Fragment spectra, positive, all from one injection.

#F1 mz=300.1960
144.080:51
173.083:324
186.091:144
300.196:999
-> Ion C19H26NO2+, likely [M+H]+ of C19H25NO2; structure open. A better scan would help confirm this. (p = 0.93). RT = 542 s.
Ranked candidates for C19H25NO2 [M+H]+: 0.30 1-hydroxy-3-methyl-2-[(E)-non-2-enyl]quinolin-4-one, CCCCCCC=CCc1c(C)c(=O)c2ccccc2n1O; 0.04 2-[(E)-1-hydroxynon-2-enyl]-3-methyl-1H-quinolin-4-one, CCCCCCC=CC(O)c1[nH]c2ccccc2c(=O)c1C; 0.03 CCCCCCC(=O)CCc1[nH]c2ccccc2c(=O)c1C (in silico); 0.63 none of these
Peak formulas, by exact mass: 144.080: C10H10N+; 173.083: C11H11NO+•; 186.091: C12H12NO+; 300.196: C19H26NO2+ precursor

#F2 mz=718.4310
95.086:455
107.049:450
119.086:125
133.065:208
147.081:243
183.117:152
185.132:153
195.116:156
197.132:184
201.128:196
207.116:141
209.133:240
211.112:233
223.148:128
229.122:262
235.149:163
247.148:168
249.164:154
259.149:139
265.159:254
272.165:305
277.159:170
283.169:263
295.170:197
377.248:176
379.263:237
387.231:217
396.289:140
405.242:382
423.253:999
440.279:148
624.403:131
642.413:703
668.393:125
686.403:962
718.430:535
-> Neutral losses: CH4O to 686.403. Fragments with one fitting formula: 119.086 C9H11+, 107.049 C7H7O+, 95.086 C7H11+. Formula candidates: C43H60NO8+ (score 0.36, explains 95%). RT = 558 s

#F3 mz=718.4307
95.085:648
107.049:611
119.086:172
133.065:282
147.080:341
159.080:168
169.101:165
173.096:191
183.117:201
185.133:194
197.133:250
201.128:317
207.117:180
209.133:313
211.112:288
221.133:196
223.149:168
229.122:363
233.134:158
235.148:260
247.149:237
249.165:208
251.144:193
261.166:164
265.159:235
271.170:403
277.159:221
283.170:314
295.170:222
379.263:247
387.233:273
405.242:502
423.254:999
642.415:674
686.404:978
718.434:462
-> Neutral losses: CH4O to 686.404. Fragments with one fitting formula: 169.101 C13H13+, 147.080 C10H11O+, 119.086 C9H11+, 107.049 C7H7O+, 95.085 C7H11+. Formula candidates: C36H65NO11P+ (score 0.24, explains 100%). RT = 560 s

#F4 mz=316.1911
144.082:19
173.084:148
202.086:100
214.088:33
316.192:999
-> Ion C19H26NO3+, likely [M+H]+ of C19H25NO3; structure open. Likely class: Quinolines and derivatives. (p = 0.88). RT = 563 s.
Peak formulas, by exact mass: 173.084: C11H11NO+•; 202.086: C12H12NO2+; 316.192: C19H26NO3+ precursor

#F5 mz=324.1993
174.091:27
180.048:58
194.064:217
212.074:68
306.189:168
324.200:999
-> Ion formula probably C18H30NO2S+. (p = 0.64). RT = 564 s.
Peak formulas, by exact mass: 174.091: C11H12NO+; 180.048: C9H10NOS+; 194.064: C10H12NOS+; 212.074: C10H14NO2S+; 306.189: C18H28NOS+; 324.200: C18H30NO2S+ precursor

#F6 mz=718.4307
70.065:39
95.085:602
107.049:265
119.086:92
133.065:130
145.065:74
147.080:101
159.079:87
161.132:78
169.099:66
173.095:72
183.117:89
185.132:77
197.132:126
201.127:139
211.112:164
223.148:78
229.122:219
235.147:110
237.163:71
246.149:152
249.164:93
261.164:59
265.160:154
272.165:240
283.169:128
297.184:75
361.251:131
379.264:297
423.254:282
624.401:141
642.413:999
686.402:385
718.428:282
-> Fragments with one fitting formula: 119.086 C9H11+, 95.085 C7H11+. RT = 575 s

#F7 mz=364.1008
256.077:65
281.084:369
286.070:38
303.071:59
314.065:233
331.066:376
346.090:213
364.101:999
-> Ion C21H18NO3S+, likely [M+H]+ of C21H17NO3S; structure open. (p = 0.75). RT = 581 s.
Peak formulas, by exact mass: 256.077: C18H10NO+; 281.084: C20H11NO+•; 303.071: C19H13NOS+•; 331.066: C20H13NO2S+•; 346.090: C21H16NO2S+; 364.101: C21H18NO3S+ precursor

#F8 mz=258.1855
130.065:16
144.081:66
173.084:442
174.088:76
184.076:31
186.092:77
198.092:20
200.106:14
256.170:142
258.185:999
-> [M+H]+ of C17H23NO, probably HMHQ, CCCCCCCc1[nH]c2ccccc2c(=O)c1C. Likely class: Quinolines and derivatives. (p = 0.81). RT = 583 s.
Ranked candidates for C17H23NO [M+H]+: 0.81 HMHQ, CCCCCCCc1[nH]c2ccccc2c(=O)c1C; 0.19 none of these
Peak formulas, by exact mass: 144.081: C10H10N+; 173.084: C11H11NO+•; 186.092: C12H12NO+ from *CCc1[nH]c2ccccc2c(=O)c1C; 258.185: C17H24NO+ precursor

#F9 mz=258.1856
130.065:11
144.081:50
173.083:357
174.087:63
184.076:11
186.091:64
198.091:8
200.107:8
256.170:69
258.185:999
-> [M+H]+ of C17H23NO, probably HMHQ, CCCCCCCc1[nH]c2ccccc2c(=O)c1C. Likely class: Quinolines and derivatives. (p = 0.82). RT = 584 s.
Ranked candidates for C17H23NO [M+H]+: 0.82 HMHQ, CCCCCCCc1[nH]c2ccccc2c(=O)c1C; 0.18 none of these
Peak formulas, by exact mass: 144.081: C10H10N+; 173.083: C11H11NO+•; 186.091: C12H12NO+ from *CCc1[nH]c2ccccc2c(=O)c1C; 258.185: C17H24NO+ precursor

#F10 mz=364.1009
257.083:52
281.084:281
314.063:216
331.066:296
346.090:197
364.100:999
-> Ion C21H18NO3S+, likely [M+H]+ of C21H17NO3S; structure open. A better scan would help confirm this. (p = 0.73). RT = 585 s.
Peak formulas, by exact mass: 257.083: C18H11NO+•; 281.084: C20H11NO+•; 314.063: C20H12NOS+; 331.066: C20H13NO2S+•; 346.090: C21H16NO2S+; 364.100: C21H18NO3S+ precursor

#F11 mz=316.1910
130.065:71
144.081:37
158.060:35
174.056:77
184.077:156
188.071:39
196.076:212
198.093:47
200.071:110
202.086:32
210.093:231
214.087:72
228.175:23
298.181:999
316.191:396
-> Ion C19H26NO3+, likely [M+H]+ of C19H25NO3; structure open. (p = 0.85). RT = 594 s.
Peak formulas, by exact mass: 130.065: C9H8N+; 174.056: C10H8NO2+; 184.077: C12H10NO+; 200.071: C12H10NO2+; 214.087: C13H12NO2+; 298.181: C19H24NO2+; 316.191: C19H26NO3+ precursor

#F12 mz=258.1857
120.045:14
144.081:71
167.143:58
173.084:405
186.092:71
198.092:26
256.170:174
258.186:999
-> [M+H]+ of C17H23NO, probably HMHQ, CCCCCCCc1[nH]c2ccccc2c(=O)c1C. (p = 0.79). RT = 598 s.
Ranked candidates for C17H23NO [M+H]+: 0.79 HMHQ, CCCCCCCc1[nH]c2ccccc2c(=O)c1C; 0.21 none of these
Peak formulas, by exact mass: 144.081: C10H10N+; 167.143: C11H19O+; 173.084: C11H11NO+•; 258.186: C17H24NO+ precursor

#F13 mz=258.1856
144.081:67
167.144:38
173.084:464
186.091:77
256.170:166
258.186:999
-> Tentatively HMHQ, CCCCCCCc1[nH]c2ccccc2c(=O)c1C (C17H23NO, [M+H]+). (p = 0.61). RT = 601 s.
Ranked candidates for C17H23NO [M+H]+: 0.61 HMHQ, CCCCCCCc1[nH]c2ccccc2c(=O)c1C; 0.05 2-n-octyl-4-hydroxyquinoline, CCCCCCCCc1cc(=O)c2ccccc2[nH]1; 0.05 2-(5-methylheptyl)-1H-quinolin-4-one, CCC(C)CCCCc1cc(=O)c2ccccc2[nH]1; 0.03 2-(6-methylheptyl)-1H-quinolin-4-one, CC(C)CCCCCc1cc(=O)c2ccccc2[nH]1; 0.26 none of these
Peak formulas, by exact mass: 144.081: C10H10N+; 167.144: C11H19O+; 173.084: C11H11NO+•; 186.091: C12H12NO+; 258.186: C17H24NO+ precursor

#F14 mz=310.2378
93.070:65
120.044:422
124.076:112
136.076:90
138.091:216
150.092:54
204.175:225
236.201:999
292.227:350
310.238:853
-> Ion C18H32NO3+, likely [M+H]+ of C18H31NO3; structure open. (p = 0.84). RT = 615 s.
Peak formulas, by exact mass: 93.070: C7H9+; 120.044: C7H6NO+; 124.076: C7H10NO+; 136.076: C8H10NO+; 138.091: C8H12NO+; 150.092: C9H12NO+; 204.175: C14H22N+; 236.201: C15H26NO+; 292.227: C18H30NO2+; 310.238: C18H32NO3+ precursor

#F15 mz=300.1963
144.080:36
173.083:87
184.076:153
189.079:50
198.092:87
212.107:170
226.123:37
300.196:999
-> Formula candidates: C19H26NO2+ (score 0.83, explains 70%). If right, neutral C19H25NO2, [M+H]+. Under C19H26NO2+: fragments: 226.123 C15H16NO+, 212.107 C14H14NO+, 198.092 C13H12NO+, 184.076 C12H10NO+, 144.080 C10H10N+. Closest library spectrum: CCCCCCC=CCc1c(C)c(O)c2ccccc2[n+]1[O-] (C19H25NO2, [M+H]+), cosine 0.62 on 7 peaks; too weak to name it. RT = 647 s

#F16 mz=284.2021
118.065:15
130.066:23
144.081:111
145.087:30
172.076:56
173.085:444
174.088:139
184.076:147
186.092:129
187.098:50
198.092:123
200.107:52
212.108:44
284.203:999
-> Fragments with one fitting formula: 144.081 C10H10N+, 130.066 C9H8N+. RT = 670 s

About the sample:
Organism or sample type: Burkholderia thailandensis
Acquired on: impact II
Preparation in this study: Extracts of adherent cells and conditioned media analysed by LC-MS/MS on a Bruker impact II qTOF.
Material: bacterial culture extract
Strain: E264
Title: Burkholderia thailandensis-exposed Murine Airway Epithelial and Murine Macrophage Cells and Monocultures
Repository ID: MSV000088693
